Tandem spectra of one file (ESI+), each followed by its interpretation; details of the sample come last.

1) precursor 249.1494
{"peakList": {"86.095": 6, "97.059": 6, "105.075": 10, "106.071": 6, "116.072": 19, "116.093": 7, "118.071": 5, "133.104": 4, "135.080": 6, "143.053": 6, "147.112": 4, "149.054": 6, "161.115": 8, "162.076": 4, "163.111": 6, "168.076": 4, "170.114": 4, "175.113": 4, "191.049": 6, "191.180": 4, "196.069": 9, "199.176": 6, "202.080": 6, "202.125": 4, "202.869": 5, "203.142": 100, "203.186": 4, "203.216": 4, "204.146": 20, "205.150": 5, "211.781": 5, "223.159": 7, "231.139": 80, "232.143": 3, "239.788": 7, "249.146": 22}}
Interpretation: Ion C15H21O3+, likely [M+H]+ of C15H20O3; structure open. (p = 0.80). tR 3.7 min.
Annotated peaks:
- 249.146: C15H21O3+ precursor
- 231.139: C15H19O2+ (loss of H2O)
- 203.142: C14H19O+ (loss of CH2O2)
- 163.111: C11H15O+ (loss of C4H6O2)
- 135.080: C9H11O+

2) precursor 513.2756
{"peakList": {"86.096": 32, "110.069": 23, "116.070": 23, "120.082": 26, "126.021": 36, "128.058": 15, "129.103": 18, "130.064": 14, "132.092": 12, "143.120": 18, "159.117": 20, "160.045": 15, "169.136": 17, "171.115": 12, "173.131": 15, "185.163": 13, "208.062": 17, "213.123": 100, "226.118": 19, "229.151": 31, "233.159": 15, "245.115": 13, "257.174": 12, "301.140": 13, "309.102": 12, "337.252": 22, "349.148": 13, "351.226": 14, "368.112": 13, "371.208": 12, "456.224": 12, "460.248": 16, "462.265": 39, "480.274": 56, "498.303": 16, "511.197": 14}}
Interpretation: Best ion formula, uncertain: C26H42NO7S+. The selected precursor is its M+1 isotope peak. tR 3.8 min.

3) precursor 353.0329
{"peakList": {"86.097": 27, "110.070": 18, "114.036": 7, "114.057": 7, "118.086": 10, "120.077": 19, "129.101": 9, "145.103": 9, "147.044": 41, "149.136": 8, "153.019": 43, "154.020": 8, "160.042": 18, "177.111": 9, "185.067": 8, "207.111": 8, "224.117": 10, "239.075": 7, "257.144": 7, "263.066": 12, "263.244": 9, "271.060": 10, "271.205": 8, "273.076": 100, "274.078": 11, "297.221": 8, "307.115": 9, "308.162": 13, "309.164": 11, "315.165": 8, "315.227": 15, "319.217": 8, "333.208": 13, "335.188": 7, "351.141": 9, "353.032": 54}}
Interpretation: Losses from the precursor: SO3 to 273.076. Small ions: 118.086 C5H12NO2+, 86.097 C5H12N+. tR 3.5 min.

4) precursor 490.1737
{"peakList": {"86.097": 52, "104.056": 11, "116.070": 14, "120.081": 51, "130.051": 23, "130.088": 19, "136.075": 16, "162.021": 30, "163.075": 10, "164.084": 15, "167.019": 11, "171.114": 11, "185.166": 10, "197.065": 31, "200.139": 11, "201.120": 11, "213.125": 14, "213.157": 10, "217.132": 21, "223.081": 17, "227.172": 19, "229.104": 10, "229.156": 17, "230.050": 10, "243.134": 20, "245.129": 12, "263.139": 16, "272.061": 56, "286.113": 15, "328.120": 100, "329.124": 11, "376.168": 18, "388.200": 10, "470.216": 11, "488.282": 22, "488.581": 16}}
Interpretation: Losses from the precursor: C6H10O5 to 328.120. Small ions: 116.070 C5H10NO2+, 86.097 C5H12N+. tR 3.4 min.

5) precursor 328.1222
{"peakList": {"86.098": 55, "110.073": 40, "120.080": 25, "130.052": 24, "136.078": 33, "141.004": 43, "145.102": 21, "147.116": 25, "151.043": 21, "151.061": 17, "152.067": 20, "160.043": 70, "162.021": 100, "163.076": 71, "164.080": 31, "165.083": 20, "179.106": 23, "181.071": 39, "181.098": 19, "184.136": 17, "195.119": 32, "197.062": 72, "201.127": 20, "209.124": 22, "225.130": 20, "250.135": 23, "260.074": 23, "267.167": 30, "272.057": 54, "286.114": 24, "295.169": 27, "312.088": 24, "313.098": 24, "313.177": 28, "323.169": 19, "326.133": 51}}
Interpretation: Losses from the precursor: C4H8 to 272.057. Small ions: 86.098 C5H12N+. tR 3.4 min.

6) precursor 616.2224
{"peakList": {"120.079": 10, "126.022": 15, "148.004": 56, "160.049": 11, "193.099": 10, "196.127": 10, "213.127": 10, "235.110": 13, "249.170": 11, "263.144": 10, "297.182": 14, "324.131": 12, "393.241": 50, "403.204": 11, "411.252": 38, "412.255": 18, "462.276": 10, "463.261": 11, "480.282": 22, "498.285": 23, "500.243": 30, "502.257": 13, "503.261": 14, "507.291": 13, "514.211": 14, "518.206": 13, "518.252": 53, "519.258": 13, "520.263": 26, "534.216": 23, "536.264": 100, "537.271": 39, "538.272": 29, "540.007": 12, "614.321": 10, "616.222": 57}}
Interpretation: Best ion formula, uncertain: C26H43NNaO10S2+. This ion alone may not settle the call. (p = 0.79). tR 3.5 min.
Annotated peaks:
- 616.222: C26H43NNaO10S2+ precursor
- 537.271: C26H42NaO10+ (loss of HNS2)
- 536.264: C26H43NNaO7S+ (loss of SO3)
- 518.252: C26H41NNaO6S+ (loss of H2O4S)
- 126.022: C2H8NO3S+
- 120.079: C6H11NNa+

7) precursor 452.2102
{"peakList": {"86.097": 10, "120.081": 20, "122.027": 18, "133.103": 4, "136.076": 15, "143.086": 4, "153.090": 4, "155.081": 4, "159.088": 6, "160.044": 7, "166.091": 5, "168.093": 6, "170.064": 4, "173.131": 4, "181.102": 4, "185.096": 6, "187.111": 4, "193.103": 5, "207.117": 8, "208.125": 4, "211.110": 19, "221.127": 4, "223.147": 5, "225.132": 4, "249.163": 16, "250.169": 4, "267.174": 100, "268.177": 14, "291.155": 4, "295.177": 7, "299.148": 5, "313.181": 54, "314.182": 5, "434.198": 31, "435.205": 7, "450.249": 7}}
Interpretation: Best ion formula, uncertain: C23H34NO6S+. This scan alone may not settle the call. (p = 0.74). tR 3.4 min.
Annotated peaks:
- 434.198: C23H32NO5S+ (loss of H2O)
- 267.174: C19H23O+
- 249.163: C19H21+
- 223.147: C17H19+
- 211.110: C15H15O+
- 207.117: C16H15+
- 185.096: C13H13O+
- 166.091: C6H16NO2S+
- 160.044: C6H10NO2S+
- 143.086: C11H11+
- 136.076: C8H10NO+
- 133.103: C10H13+
- 122.027: C3H8NO2S+
- 120.081: C8H10N+
- 86.097: C5H12N+

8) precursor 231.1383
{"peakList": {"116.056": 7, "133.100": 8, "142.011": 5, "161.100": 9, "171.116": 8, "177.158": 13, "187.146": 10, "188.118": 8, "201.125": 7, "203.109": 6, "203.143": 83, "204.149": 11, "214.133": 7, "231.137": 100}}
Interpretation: Ion C15H19O2+, likely [M+H]+ of C15H18O2; structure open. (p = 0.72). tR 3.8 min.
Annotated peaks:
- 231.137: C15H19O2+ precursor
- 203.143: C14H19O+ (loss of CO)
- 203.109: C13H15O2+ (loss of C2H4)
- 201.125: C14H17O+ (loss of CH2O)
- 171.116: C13H15+ (loss of C2H4O2)
- 133.100: C10H13+ (loss of C5H6O2)

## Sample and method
Organism: Mus musculus
Mass spectrometer: maXis
Study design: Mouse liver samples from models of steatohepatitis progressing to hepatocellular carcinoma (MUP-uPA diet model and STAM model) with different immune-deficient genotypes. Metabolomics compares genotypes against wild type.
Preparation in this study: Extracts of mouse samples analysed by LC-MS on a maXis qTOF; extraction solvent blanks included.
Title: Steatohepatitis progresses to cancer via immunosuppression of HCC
Tags: HCC, NAFLD, NASH
Accession: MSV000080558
